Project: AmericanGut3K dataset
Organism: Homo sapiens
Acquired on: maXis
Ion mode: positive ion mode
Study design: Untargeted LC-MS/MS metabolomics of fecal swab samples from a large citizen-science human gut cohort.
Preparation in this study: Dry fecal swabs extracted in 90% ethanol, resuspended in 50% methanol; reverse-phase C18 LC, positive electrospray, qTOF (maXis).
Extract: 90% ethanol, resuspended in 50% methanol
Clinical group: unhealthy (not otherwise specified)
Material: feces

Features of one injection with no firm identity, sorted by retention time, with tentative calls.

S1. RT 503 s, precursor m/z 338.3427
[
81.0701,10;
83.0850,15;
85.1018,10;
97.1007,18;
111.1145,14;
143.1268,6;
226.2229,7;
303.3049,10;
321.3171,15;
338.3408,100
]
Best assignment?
Ion formula C22H44NO+; adduct and structure open.

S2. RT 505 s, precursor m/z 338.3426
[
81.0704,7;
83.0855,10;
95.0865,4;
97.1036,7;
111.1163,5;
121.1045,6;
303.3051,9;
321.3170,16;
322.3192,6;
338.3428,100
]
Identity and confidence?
Tentatively the lipid FA 22:1 amide (C22H43NO, [M+H]+).
Assigned peaks: 338.3428 = C22H44NO+ (precursor); 321.3170 = C22H41O+ (loss of NH3); 303.3051 = C22H39+ (loss of H2O + NH3); 111.1163 = C8H15+; 95.0865 = C7H11+; 83.0855 = C6H11+; 81.0704 = C6H9+

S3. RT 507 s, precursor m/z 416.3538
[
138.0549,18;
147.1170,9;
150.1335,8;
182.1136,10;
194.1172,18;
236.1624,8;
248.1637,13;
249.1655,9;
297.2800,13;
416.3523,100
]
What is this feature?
Best ion formula, uncertain: C27H46NO2+.
Assigned peaks: 416.3523 = C27H46NO2+ (precursor); 297.2800 = C19H37O2+; 248.1637 = C15H22NO2+; 194.1172 = C11H16NO2+; 147.1170 = C11H15+; 138.0549 = C7H8NO2+
Possible structures for C27H45NO2 [M+H]+ (probability): N-[2-(4-methoxyphenyl)ethyl]octadec-9-enamide, CCCCCCCCC=CCCCCCCCC(=O)NCCc1ccc(OC)cc1: 0.14; Tomatidine, CC1CCC2(NC1)OC1CC3C4CCC5CC(O)CCC5(C)C4CCC3(C)C1C2C: 0.04; something else: 0.82

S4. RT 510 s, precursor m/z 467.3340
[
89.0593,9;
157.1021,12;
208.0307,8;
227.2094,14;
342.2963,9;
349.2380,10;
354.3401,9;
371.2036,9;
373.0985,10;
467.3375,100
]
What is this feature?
Best ion formula, uncertain: C27H47O6+. A better scan would help confirm this.

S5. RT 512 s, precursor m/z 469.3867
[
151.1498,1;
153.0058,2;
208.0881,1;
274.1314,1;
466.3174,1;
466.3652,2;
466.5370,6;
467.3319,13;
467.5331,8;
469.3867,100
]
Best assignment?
Best ion formula, uncertain: C26H54NaO5+. Another ion of the same compound would help confirm this.

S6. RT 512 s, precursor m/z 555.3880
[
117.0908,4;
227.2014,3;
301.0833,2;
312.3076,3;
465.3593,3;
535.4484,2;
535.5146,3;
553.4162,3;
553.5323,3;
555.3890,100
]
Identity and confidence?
Ion formula C29H56NaO8+; adduct and structure open. Another ion of the same compound would help confirm this.

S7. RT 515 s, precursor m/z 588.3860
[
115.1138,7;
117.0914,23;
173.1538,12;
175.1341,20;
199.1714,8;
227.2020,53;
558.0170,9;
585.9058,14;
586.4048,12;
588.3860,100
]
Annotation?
No confident formula. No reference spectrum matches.

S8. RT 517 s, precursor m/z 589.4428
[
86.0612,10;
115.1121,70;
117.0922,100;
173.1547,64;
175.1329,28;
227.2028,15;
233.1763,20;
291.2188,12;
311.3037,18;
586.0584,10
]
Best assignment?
Best ion formula, uncertain: C36H61O6+. A better scan would help confirm this.
Assigned peaks: 291.2188 = C15H31O5+; 233.1763 = C12H25O4+; 227.2028 = C14H27O2+; 175.1329 = C9H19O3+; 173.1547 = C10H21O2+; 117.0922 = C6H13O2+; 115.1121 = C7H15O+

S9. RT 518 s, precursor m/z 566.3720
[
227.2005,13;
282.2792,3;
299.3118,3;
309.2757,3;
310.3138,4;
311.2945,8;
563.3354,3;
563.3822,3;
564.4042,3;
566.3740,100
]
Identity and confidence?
No confident formula. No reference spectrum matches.

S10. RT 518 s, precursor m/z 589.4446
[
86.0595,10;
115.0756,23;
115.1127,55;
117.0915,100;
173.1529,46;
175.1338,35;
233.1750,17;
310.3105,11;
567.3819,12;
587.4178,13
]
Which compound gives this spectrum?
Best ion formula, uncertain: C36H61O6+. A better scan would help confirm this.
Assigned peaks: 233.1750 = C12H25O4+; 175.1338 = C9H19O3+; 173.1529 = C10H21O2+; 117.0915 = C6H13O2+; 115.1127 = C7H15O+; 115.0756 = C6H11O2+

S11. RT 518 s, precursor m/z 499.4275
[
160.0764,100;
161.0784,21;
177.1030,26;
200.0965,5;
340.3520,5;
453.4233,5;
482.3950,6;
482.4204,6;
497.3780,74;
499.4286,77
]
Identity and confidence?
Likely N-behenoyl-5-hydroxytryptamide, CCCCCCCCCCCCCCCCCCCCCC(=O)NCCc1c[nH]c2ccc(O)cc12 or a close isomer (C32H54N2O2, [M+H]+). Likely class: Indoles and derivatives.
Assigned peaks: 499.4286 = C32H55N2O2+ (precursor); 453.4233 = C31H53N2+ (loss of CH2O2); 177.1030 = C10H13N2O+; 160.0764 = C10H10NO+
Possible structures for C32H54N2O2 [M+H]+ (probability): N-behenoyl-5-hydroxytryptamide, CCCCCCCCCCCCCCCCCCCCCC(=O)NCCc1c[nH]c2ccc(O)cc12: 0.80; something else: 0.20

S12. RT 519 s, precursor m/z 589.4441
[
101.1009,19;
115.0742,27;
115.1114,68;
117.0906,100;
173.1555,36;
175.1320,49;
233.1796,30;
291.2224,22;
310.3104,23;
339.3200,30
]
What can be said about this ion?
Best ion formula, uncertain: C36H61O6+. A better scan would help confirm this.

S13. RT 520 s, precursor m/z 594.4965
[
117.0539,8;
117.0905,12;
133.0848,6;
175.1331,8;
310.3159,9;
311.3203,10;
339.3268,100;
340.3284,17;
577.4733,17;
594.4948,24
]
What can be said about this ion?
Likely formula C32H64O8 ([M+NH4]+, ion C32H68NO8+). Some main peaks are unassigned, so the spectrum may be mixed.

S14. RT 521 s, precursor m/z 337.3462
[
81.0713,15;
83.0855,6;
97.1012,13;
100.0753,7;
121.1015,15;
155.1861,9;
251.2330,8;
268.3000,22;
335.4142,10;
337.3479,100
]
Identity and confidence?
Best ion formula, uncertain: C23H45O+. A better scan would help confirm this.

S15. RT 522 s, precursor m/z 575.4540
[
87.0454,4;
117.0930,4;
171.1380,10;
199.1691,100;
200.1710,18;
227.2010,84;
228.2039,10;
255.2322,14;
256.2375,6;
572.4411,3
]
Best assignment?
[M+H]+ of C32H62O8; a weak lead is CCCCCCCCCCCC(=O)OCCOCCOCCOCCOCCOC(=O)CCCCCCCCC or something close to it. Likely class: Glycerolipids.
Assigned peaks: 255.2322 = C16H31O2+; 227.2010 = C14H27O2+; 199.1691 = C12H23O2+; 171.1380 = C10H19O2+
Possible structures for C32H62O8 [M+H]+ (probability): CCCCCCCCCCCC(=O)OCCOCCOCCOCCOCCOC(=O)CCCCCCCCC: 0.69; something else: 0.31

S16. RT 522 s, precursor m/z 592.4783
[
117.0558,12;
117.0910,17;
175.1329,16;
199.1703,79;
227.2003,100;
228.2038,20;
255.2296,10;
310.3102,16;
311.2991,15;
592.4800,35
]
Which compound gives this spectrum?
Best ion formula, uncertain: C32H66NO8+. A better scan would help confirm this.
Assigned peaks: 592.4800 = C32H66NO8+ (precursor); 310.3102 = C20H40NO+; 227.2003 = C14H27O2+; 199.1703 = C12H23O2+; 175.1329 = C9H19O3+; 117.0910 = C6H13O2+; 117.0558 = C5H9O3+

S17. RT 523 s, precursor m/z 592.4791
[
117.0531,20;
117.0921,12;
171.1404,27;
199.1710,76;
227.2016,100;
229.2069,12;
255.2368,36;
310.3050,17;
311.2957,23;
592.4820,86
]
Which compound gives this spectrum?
Best ion formula, uncertain: C32H66NO8+. Another ion of the same compound would help confirm this.
Assigned peaks: 311.2957 = C20H39O2+; 227.2016 = C14H27O2+; 199.1710 = C12H23O2+; 117.0921 = C6H13O2+

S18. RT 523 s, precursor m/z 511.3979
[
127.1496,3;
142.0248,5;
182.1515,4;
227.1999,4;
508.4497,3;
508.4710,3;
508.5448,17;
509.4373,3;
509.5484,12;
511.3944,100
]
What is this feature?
Best ion formula, uncertain: C28H56NaO6+. A better scan would help confirm this.

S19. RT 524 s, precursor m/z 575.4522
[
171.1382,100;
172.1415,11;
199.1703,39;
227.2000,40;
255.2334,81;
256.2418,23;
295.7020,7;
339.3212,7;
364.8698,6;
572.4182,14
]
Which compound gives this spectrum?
Best ion formula, uncertain: C32H63O8+.
Assigned peaks: 255.2334 = C16H31O2+; 227.2000 = C14H27O2+; 199.1703 = C12H23O2+; 171.1382 = C10H19O2+
Possible structures for C32H62O8 [M+H]+ (probability): CCCCCCCCCCCCCC(=O)OCCOCCOCCOCCOCCOC(=O)CCCCCCC (in silico): 0.16; something else: 0.84

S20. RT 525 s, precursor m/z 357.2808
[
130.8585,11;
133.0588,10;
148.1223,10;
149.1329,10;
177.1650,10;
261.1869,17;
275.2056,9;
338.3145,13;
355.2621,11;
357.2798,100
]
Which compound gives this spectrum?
Ion formula C24H37O2+; adduct and structure open. A better scan would help confirm this.

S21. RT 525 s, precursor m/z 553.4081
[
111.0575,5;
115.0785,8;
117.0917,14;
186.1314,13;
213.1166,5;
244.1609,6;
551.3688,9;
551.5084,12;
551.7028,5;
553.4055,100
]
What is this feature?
Best ion formula, uncertain: C30H58NaO7+. Another ion of the same compound would help confirm this.

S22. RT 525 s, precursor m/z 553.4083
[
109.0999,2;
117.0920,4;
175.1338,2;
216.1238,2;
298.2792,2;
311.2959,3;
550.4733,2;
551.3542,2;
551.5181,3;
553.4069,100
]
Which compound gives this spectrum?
Ion formula C30H58NaO7+; adduct and structure open. Another ion of the same compound would help confirm this.

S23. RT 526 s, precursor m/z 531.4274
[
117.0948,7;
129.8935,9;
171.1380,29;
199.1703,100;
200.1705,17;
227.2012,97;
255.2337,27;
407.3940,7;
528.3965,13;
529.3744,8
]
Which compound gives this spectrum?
Ion formula C30H59O7+; adduct and structure open. A better scan would help confirm this.
Assigned peaks: 255.2337 = C16H31O2+; 227.2012 = C14H27O2+; 199.1703 = C12H23O2+; 171.1380 = C10H19O2+

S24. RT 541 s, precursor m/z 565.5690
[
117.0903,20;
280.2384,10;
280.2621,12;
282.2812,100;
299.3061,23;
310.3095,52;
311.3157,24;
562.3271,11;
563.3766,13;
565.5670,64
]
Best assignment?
[M+H]+ of C36H72N2O2; a weak lead is N-[2-(hexadecanoylamino)ethyl]octadecanamide, CCCCCCCCCCCCCCCCCC(=O)NCCNC(=O)CCCCCCCCCCCCCCC or something close to it. A better scan would help confirm this.
Assigned peaks: 565.5670 = C36H73N2O2+ (precursor); 310.3095 = C20H40NO+; 299.3061 = C18H39N2O+; 282.2812 = C18H36NO+; 117.0903 = C6H13O2+
Possible structures for C36H72N2O2 [M+H]+ (probability): N-[2-(hexadecanoylamino)ethyl]octadecanamide, CCCCCCCCCCCCCCCCCC(=O)NCCNC(=O)CCCCCCCCCCCCCCC: 0.59; something else: 0.41

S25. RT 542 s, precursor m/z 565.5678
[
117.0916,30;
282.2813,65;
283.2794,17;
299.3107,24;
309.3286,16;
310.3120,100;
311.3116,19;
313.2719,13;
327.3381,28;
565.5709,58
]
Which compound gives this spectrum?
Likely formula C36H72N2O2 ([M+H]+, ion C36H73N2O2+). Likely class: Fatty Acyls.
Assigned peaks: 565.5709 = C36H73N2O2+ (precursor); 327.3381 = C20H43N2O+; 310.3120 = C20H40NO+; 309.3286 = C20H41N2+; 282.2813 = C18H36NO+; 117.0916 = C6H13O2+
Possible structures for C36H72N2O2 [M+H]+ (probability): N-[2-(hexadecanoylamino)ethyl]octadecanamide, CCCCCCCCCCCCCCCCCC(=O)NCCNC(=O)CCCCCCCCCCCCCCC: 0.27; N-[4-(hexadecanoylamino)butyl]hexadecanamide, CCCCCCCCCCCCCCCC(=O)NCCCCNC(=O)CCCCCCCCCCCCCCC: 0.24; something else: 0.49

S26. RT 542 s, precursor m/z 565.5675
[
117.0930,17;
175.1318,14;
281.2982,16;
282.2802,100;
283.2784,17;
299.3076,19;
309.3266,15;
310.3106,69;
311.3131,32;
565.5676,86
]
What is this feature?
Best ion formula, uncertain: C36H73N2O2+. A better scan would help confirm this.
Assigned peaks: 565.5676 = C36H73N2O2+ (precursor); 310.3106 = C20H40NO+; 309.3266 = C20H41N2+; 299.3076 = C18H39N2O+; 282.2802 = C18H36NO+
Possible structures for C36H72N2O2 [M+H]+ (probability): N-[2-(hexadecanoylamino)ethyl]octadecanamide, CCCCCCCCCCCCCCCCCC(=O)NCCNC(=O)CCCCCCCCCCCCCCC: 0.20; N-[4-(hexadecanoylamino)butyl]hexadecanamide, CCCCCCCCCCCCCCCC(=O)NCCCCNC(=O)CCCCCCCCCCCCCCC: 0.11; something else: 0.69

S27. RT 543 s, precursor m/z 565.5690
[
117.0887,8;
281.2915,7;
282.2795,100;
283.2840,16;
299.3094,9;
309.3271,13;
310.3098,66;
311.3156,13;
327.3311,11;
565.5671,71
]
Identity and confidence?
Best ion formula, uncertain: C36H73N2O2+.
Assigned peaks: 565.5671 = C36H73N2O2+ (precursor); 310.3098 = C20H40NO+; 309.3271 = C20H41N2+; 282.2795 = C18H36NO+
Possible structures for C36H72N2O2 [M+H]+ (probability): N-[2-(hexadecanoylamino)ethyl]octadecanamide, CCCCCCCCCCCCCCCCCC(=O)NCCNC(=O)CCCCCCCCCCCCCCC: 0.21; N-[4-(hexadecanoylamino)butyl]hexadecanamide, CCCCCCCCCCCCCCCC(=O)NCCCCNC(=O)CCCCCCCCCCCCCCC: 0.14; something else: 0.65

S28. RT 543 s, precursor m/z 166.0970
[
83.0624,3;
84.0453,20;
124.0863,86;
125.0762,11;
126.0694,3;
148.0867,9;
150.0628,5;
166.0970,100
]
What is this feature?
Likely formula C8H11N3O ([M+H]+, ion C8H12N3O+).
Assigned peaks: 166.0970 = C8H12N3O+ (precursor); 148.0867 = C8H10N3+ (loss of H2O); 124.0863 = C6H10N3+ (loss of C2H2O); 84.0453 = C4H6NO+ (loss of C4H6N2)
Possible structures for C8H11N3O [M+H]+ (probability): CC(=O)Nc1ccc(C)c(N)n1 (in silico): 0.08; CC(=O)Nc1cc(C)cc(N)n1 (in silico): 0.04; CC(=O)Nc1nc(N)ccc1C (in silico): 0.03; something else: 0.85

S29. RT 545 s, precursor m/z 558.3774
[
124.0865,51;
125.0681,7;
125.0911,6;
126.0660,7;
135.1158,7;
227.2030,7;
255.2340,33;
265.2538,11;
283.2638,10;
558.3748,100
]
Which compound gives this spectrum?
By mass alone: 126.0660 C5H8N3O+. No confident formula. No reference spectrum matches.

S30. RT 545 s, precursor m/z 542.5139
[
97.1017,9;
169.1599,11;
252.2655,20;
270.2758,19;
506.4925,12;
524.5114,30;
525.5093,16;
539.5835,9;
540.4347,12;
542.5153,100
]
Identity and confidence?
Best ion formula, uncertain: C33H68NO4+.
